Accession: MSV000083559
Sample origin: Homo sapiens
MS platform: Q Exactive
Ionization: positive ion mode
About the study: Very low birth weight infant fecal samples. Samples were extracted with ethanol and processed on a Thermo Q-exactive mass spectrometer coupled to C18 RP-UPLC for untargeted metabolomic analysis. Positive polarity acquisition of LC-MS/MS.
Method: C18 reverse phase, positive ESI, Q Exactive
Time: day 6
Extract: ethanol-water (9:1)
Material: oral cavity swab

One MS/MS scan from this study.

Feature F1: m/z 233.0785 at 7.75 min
73.0286=28 C3H5O2+; 84.9596=8; 87.0441=80 C4H7O2+; 88.0216=3; 88.0471=3; 109.0762=2; 110.0715=12; 123.0805=3; 123.9725=3; 124.0870=30; 128.0706=3; 130.0865=2; 134.0713=2; 137.9640=2; 151.0975=2; 155.9747=16; 158.0811=6; 167.9623=7; 172.0967=31; 174.0764=4; 174.1017=2; 188.0917=9; 190.0968=2; 194.9108=3; 209.9454=2; 212.9222=2; 215.1282=2; 233.0784=100 precursor
Annotation: Ion formula probably C11H14NaO4+. Another ion of the same compound would help confirm this. Estimated probability 0.66.
